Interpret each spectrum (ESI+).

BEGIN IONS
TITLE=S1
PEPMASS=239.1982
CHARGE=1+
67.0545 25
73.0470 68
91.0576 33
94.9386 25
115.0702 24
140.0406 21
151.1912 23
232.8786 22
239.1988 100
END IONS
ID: Likely siloxane background ion. This scan alone may not settle the call. tR 108 s. Energy setting: 35.

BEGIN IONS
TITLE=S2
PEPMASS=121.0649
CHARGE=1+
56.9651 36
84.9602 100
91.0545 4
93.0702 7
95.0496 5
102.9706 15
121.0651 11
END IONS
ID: Ion formula C8H9O+; adduct and structure open. Possibly formed in the source. Some main peaks are unassigned, so the spectrum may be mixed. tR 108 s. Energy setting: 35.

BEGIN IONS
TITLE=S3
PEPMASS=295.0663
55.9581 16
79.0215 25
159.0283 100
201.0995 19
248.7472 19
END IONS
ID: Ion formula probably C10H8N8NaO2+. Another ion of the same compound would help confirm this. tR 108 s. Energy setting: 35.
Peaks: 159.0283: C5H4N4NaO+

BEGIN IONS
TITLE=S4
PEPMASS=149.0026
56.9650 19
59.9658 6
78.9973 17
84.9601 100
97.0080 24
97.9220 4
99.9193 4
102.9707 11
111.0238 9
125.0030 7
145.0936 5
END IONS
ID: Likely calcium adduct ion: CaC5H5N2O+. The spectrum may be mixed. tR 109 s. Energy setting: 35.

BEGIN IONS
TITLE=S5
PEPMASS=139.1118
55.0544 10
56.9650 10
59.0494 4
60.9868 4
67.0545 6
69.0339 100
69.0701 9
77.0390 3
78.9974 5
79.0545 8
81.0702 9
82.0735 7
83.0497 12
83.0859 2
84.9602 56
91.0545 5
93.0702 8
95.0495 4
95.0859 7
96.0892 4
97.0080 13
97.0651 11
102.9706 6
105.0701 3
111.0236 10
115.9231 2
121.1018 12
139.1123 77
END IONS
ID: C9H15O+; most likely C9H14O as [M+H]+. No structure assigned. tR 109 s. Energy setting: 35.
Peaks: 55.0544: C4H7+ (C5H8O lost); 67.0545: C5H7+ (C4H8O lost); 69.0339: C4H5O+ (C5H10 lost); 69.0701: C5H9+ (C4H6O lost); 79.0545: C6H7+ (C3H8O lost); 81.0702: C6H9+ (C3H6O lost); 83.0497: C5H7O+ (C4H8 lost); 91.0545: C7H7+ (C2H8O lost); 93.0702: C7H9+ (C2H6O lost); 95.0495: C6H7O+ (C3H8 lost); 95.0859: C7H11+ (C2H4O lost); 97.0651: C6H9O+ (C3H6 lost); 121.1018: C9H13+ (H2O lost); 139.1123: C9H15O+ (precursor)
Possible structures for C9H14O [M+H]+ (probability): Isophorone, CC1=CC(=O)CC(C)(C)C1: 0.49; 3,4,5-trimethylcyclohex-2-en-1-one, CC1=CC(=O)CC(C)C1C: 0.09; 3,5-dimethylcyclohept-2-en-1-one, CC1=CC(=O)CCC(C)C1: 0.05; 5-ethyl-3-methylcyclohex-2-en-1-one, CCC1CC(=O)C=C(C)C1: 0.05; other: 0.32

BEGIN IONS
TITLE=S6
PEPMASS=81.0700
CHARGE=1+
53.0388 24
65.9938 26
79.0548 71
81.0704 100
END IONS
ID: Ion formula C6H9+; adduct and structure open. This scan alone may not settle the call. tR 110 s. Energy setting: 35.

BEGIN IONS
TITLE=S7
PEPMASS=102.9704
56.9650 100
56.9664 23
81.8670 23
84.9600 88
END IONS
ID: Likely inorganic or metal-containing ion. tR 110 s. Energy setting: 35.

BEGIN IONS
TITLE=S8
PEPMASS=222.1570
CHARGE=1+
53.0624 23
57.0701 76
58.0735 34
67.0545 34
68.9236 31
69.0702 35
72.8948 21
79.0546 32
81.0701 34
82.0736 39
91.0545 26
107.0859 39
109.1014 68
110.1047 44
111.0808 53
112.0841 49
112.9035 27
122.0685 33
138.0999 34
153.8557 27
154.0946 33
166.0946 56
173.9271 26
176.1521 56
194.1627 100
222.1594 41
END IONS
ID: Ion formula C14H21O2+; adduct and structure open. What was isolated is the M+1 isotope of that ion. tR 110 s. Energy setting: 35.

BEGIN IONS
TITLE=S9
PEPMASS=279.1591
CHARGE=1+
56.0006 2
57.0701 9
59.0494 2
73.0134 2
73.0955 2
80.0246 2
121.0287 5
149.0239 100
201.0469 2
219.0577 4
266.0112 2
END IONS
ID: [M+H]+ of C16H22O4; probably Dibutyl phthalate, CCCCOC(=O)c1ccccc1C(=O)OCCCC or a near isomer. Likely class: Benzene and substituted derivatives. tR 110 s. Energy setting: 35.
Peaks: 57.0701: C4H9+; 121.0287: C7H5O2+; 149.0239: C8H5O3+
Possible structures for C16H22O4 [M+H]+ (probability): Dibutyl phthalate, CCCCOC(=O)c1ccccc1C(=O)OCCCC: 0.82; Diisobutyl phthalate, CC(C)COC(=O)c1ccccc1C(=O)OCC(C)C: 0.06; other: 0.12

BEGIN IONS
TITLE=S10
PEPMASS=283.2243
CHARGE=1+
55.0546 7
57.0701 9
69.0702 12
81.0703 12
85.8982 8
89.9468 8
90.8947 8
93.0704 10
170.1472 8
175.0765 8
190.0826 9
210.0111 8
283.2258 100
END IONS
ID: Ion formula C15H32NaO3+; adduct and structure open. Another ion of the same compound would help confirm this. tR 110 s. Energy setting: 35.

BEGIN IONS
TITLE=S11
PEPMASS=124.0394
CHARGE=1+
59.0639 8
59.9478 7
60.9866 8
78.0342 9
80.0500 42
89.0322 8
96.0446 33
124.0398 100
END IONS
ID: [M+H]+ of C6H5NO2, probably nicotinic acid, O=C(O)c1cccnc1. Likely class: Pyridines and derivatives. tR 110 s. Energy setting: 35.
Peaks: 78.0342: C5H4N+ (CH2O2 lost); 80.0500: C5H6N+ (CO2 lost); 96.0446: C5H6NO+ (CO lost); 124.0398: C6H6NO2+ (precursor)
Possible structures for C6H5NO2 [M+H]+ (probability): nicotinic acid, O=C(O)c1cccnc1: 0.71; Isonicotinic acid, O=C(O)c1ccncc1: 0.07; 1,4-dihydrofuro[3,4-b]pyrrol-6-one, O=C1OCc2cc[nH]c21: 0.03; other: 0.19

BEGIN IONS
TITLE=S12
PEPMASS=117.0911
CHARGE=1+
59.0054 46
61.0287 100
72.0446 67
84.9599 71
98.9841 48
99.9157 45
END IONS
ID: C6H13O2+; most likely C6H12O2 as [M+H]+. No structure assigned. Some main peaks are unassigned, so the spectrum may be mixed. tR 110 s. Energy setting: 35.

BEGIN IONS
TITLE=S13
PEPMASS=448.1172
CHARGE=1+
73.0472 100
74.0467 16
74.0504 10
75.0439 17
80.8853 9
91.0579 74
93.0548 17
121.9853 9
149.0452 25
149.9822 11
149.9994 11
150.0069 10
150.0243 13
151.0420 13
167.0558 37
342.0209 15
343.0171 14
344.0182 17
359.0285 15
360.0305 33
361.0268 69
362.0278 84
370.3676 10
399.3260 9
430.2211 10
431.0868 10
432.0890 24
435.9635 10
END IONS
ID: Likely metal adduct ion. tR 111 s. Energy setting: 35.

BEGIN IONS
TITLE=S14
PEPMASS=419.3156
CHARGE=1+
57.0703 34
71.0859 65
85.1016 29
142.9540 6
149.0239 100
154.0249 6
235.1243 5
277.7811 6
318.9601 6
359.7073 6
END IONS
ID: Formula candidates: C26H43O4+, score 0.82. If right, neutral C26H42O4, [M+H]+. Assuming C26H43O4+: main product ions: 149.0239 C8H5O3+, 85.1016 C6H13+, 71.0859 C5H11+, 57.0703 C4H9+. tR 111 s. Energy setting: 35.

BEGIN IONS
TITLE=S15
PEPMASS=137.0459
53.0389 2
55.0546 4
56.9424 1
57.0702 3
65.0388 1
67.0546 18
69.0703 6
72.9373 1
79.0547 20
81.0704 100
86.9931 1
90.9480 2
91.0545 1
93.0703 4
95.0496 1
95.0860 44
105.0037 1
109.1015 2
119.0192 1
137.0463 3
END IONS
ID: C5H5N4O+; most likely C5H4N4O as [M+H]+. No structure assigned. Some main peaks are unassigned, so the spectrum may be mixed. The spectrum may be mixed. tR 111 s. Energy setting: 35.

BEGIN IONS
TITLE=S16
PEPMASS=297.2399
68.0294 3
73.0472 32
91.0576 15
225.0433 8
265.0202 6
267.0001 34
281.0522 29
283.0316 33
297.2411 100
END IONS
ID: Ion formula C16H34NaO3+; adduct and structure open. Another ion of the same compound would help confirm this. Some main peaks are unassigned, so the spectrum may be mixed. The spectrum may be mixed. tR 111 s. Energy setting: 35.

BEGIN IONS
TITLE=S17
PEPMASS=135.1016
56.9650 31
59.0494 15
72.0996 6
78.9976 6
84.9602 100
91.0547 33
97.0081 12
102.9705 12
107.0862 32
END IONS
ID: Ion formula probably C6H15O3+. Some main peaks are unassigned, so the spectrum may be mixed. The spectrum may be mixed. tR 112 s. Energy setting: 35.

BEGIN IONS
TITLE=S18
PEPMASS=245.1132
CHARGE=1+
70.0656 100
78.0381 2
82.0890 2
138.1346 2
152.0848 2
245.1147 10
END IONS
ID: Ion formula probably C10H17N2O5+. Likely class: Carboxylic acids and derivatives. tR 112 s. Energy setting: 35.
Peaks: 70.0656: C4H8N+; 245.1147: C10H17N2O5+ (precursor)
Possible structures for C10H16N2O5 [M+H]+ (probability): Prolylglutamic acid, O=C(O)CCC(NC(=O)C1CCCN1)C(=O)O: 0.33; other: 0.67

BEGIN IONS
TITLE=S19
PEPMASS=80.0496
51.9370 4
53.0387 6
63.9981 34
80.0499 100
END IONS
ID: Ion formula probably C5H6N+. Possibly formed in the source. tR 112 s. Energy setting: 35.

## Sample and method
Organism or sample type: Vibrio cholerae
Instrument: Thermo Fusion Orbitrap
Strain: N16961 background
Material: bacterial cells
Method: rp pos
This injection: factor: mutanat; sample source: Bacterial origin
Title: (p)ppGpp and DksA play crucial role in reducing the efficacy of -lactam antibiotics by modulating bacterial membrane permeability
